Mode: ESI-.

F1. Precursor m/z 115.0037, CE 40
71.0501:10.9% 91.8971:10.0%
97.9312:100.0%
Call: The ion is C4H3O4-. The spectrum may be mixed. Retention 23.3 min.

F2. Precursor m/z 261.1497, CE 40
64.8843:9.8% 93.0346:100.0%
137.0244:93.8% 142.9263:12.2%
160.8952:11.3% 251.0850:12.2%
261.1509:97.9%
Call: Tentatively Homosalate, CC1CC(OC(=O)c2ccccc2O)CC(C)(C)C1 or a related isomer (C16H22O3, [M-H]-). Retention 23.3 min.
Assigned peaks: 93.0346: C6H5O- | 137.0244: C7H5O3- | 261.1509: C16H21O3- (precursor)
Candidates for C16H22O3 [M-H]-, with the chance of each: Homosalate, CC1CC(OC(=O)c2ccccc2O)CC(C)(C)C1 (0.46) | none of these (0.54)

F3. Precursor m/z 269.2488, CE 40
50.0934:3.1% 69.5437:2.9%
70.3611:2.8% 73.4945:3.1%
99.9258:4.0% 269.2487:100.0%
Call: Best ion formula, uncertain: C17H33O2-. A better scan would help confirm this. Retention 23.3 min.

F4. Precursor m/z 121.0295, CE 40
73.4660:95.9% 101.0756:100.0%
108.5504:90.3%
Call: Best ion formula, uncertain: C7H5O2-. May be an in-source fragment. Much of the strong signal is not assigned to this ion. Retention 23.3 min.

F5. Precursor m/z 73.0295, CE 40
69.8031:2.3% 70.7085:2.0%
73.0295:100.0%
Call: Best ion formula, uncertain: C3H5O2-. May be an in-source fragment. Retention 23.3 min.

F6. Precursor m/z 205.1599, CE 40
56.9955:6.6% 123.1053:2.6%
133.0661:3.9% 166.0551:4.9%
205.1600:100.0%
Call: C14H21O-; most likely C14H22O as [M-H]-. No structure assigned. Retention 23.3 min.

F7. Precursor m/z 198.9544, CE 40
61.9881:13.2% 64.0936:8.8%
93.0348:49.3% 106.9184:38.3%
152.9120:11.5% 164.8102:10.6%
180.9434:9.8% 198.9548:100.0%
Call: Not annotated. The spectrum may be mixed. Retention 23.3 min.

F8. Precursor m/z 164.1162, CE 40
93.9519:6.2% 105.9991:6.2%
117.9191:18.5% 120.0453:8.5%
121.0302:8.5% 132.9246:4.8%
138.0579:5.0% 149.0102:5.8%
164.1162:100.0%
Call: Best ion formula, uncertain: C11H15O-. What was isolated is the M+1 isotope of that ion. Retention 23.3 min.

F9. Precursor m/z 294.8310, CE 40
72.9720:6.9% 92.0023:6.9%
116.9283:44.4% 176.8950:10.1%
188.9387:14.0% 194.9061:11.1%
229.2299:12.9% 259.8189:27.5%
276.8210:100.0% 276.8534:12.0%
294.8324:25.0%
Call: Reads as inorganic or metal-containing ion. Retention 23.3 min.

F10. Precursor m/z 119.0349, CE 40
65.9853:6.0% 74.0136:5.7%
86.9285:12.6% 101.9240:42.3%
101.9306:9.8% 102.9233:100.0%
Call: Best ion formula, uncertain: C4H7O4-. Another ion of the same compound would help confirm this. The spectrum may be mixed. Retention 23.3 min.

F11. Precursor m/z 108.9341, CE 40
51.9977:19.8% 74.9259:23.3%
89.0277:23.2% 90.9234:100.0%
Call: Reads as inorganic or metal-containing ion. Retention 23.3 min.

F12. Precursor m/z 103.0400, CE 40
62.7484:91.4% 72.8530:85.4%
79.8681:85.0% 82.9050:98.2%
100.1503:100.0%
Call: Best ion formula, uncertain: C4H7O3-. Another ion of the same compound would help confirm this. Much of the strong signal is not assigned to this ion. Retention 23.3 min.

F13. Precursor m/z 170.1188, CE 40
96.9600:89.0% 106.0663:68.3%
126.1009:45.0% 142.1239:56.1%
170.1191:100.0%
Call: C9H16NO2-; most likely C9H17NO2 as [M-H]-. No structure assigned. The spectrum may be mixed. Retention 23.3 min.

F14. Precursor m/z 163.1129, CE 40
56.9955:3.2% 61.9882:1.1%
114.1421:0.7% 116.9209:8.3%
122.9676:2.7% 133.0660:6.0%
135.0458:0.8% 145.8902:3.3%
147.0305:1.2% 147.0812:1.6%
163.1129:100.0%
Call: The ion is C11H15O-. Retention 23.3 min.

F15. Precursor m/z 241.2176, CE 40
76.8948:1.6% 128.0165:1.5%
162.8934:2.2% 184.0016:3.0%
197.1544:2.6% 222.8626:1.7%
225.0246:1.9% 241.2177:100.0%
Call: C15H29O2-; most likely C15H30O2 as [M-H]-. No structure assigned. Retention 23.3 min.

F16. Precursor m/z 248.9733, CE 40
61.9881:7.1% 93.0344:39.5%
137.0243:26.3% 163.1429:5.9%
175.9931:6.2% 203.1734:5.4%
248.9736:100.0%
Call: Ranked ion formulas (unconfirmed): C9H7Cl2O4-, score 0.11. The spectrum may be mixed. Retention 23.3 min.

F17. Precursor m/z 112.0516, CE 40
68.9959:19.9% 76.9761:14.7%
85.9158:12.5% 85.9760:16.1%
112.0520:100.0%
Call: Best ion formula, uncertain: C4H6N3O-. Retention 23.3 min.

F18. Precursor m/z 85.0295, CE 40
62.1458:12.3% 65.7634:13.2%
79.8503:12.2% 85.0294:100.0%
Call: The ion is C4H5O2-. A better scan would help confirm this. Retention 23.3 min.

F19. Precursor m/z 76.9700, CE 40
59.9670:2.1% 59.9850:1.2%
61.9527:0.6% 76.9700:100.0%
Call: Reads as inorganic or metal-containing ion. A better scan would help confirm this. Retention 23.4 min.

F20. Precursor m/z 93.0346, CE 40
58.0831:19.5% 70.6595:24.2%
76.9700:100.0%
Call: Best ion formula, uncertain: C6H5O-. A better scan would help confirm this. Much of the strong signal is not assigned to this ion. Retention 23.4 min.

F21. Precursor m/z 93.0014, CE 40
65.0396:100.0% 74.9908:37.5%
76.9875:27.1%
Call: Best ion formula, uncertain: C2H5O2S-. Another ion of the same compound would help confirm this. The spectrum may be mixed. Retention 23.4 min.

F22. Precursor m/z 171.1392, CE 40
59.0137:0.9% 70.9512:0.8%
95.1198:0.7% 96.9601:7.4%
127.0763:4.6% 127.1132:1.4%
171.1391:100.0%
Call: C10H19O2-; most likely C10H20O2 as [M-H]-. No structure assigned. Retention 23.4 min.

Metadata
Acquired on: Thermo Q Exactive HF-X Orbitrap
Study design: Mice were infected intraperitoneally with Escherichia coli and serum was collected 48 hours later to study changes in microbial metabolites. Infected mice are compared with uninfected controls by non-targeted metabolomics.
Sample: method: negative ion data-dependent MS/MS; run type: pooled QC; chromatography: HILIC; SeQuant ZIC- pHILIC (150 x 2.1mm,5um); material: Blood (serum)
Data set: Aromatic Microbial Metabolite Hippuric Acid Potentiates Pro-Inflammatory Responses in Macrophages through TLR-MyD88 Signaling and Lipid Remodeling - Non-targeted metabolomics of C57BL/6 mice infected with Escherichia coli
